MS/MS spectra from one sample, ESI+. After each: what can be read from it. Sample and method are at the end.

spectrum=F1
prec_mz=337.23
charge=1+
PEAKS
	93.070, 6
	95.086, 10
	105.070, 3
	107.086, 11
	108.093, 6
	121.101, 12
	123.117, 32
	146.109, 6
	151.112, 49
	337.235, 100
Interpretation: Low-mass fragments fit 151.112 C10H15O+, 107.086 C8H11+, 105.070 C8H9+, 95.086 C7H11+, 93.070 C7H9+. No formula scored well. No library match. It comes off at 292 s.

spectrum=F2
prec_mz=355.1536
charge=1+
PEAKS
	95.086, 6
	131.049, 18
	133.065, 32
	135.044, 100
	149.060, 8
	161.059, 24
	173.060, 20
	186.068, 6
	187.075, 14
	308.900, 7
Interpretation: Low-mass fragments fit 95.086 C7H11+. No formula scored well. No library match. It comes off at 290 s.

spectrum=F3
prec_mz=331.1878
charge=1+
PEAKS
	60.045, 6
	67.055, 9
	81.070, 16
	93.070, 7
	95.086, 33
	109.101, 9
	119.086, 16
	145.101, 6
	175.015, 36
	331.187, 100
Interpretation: Low-mass fragments fit 119.086 C9H11+, 109.101 C8H13+, 95.086 C7H11+, 93.070 C7H9+, 81.070 C6H9+, 67.055 C5H7+, 60.045 C2H6NO+. No formula scored well. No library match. It comes off at 290 s.

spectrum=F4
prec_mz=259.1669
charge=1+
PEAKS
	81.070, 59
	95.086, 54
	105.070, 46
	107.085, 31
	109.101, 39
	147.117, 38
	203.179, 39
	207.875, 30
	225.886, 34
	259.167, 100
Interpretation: Low-mass fragments fit 109.101 C8H13+, 107.085 C8H11+, 105.070 C8H9+, 95.086 C7H11+, 81.070 C6H9+. No formula scored well. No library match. It comes off at 287 s.

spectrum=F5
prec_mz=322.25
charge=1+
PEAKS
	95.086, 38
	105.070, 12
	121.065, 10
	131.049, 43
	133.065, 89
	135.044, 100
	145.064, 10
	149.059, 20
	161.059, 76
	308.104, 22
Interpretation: Low-mass fragments fit 121.065 C8H9O+, 105.070 C8H9+, 95.086 C7H11+. No formula scored well. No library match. It comes off at 290 s.

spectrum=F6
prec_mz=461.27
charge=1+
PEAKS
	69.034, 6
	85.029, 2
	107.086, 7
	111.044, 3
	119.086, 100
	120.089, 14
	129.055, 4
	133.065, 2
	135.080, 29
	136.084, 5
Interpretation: Low-mass fragments fit 135.080 C9H11O+, 119.086 C9H11+, 107.086 C8H11+, 69.034 C4H5O+. No formula scored well. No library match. It comes off at 293 s.

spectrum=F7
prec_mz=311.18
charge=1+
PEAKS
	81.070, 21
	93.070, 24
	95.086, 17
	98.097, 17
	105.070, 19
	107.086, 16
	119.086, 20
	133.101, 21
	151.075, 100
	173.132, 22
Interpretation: Low-mass fragments fit 173.132 C13H17+, 119.086 C9H11+, 107.086 C8H11+, 105.070 C8H9+, 98.097 C6H12N+, 95.086 C7H11+, 93.070 C7H9+, 81.070 C6H9+. No formula scored well. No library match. It comes off at 288 s.

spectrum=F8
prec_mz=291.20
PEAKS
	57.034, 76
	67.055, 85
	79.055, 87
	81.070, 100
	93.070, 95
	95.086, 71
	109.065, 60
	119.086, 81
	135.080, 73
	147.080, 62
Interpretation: Low-mass fragments fit 81.070 C6H9+, 79.055 C6H7+, 67.055 C5H7+. No formula scored well. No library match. It comes off at 288 s.

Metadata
Sample origin: Euphorbiaceae
Mass spectrometer: Q-Exactive Plus
Preparation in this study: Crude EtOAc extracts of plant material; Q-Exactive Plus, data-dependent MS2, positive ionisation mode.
Method: Q-Exactive Plus, ddMS2, positive mode
Extract: ethyl acetate
Material: plant crude extract
Setting: New Caledonia
Project: New Caledonian Euphorbiaceae part1
Accession: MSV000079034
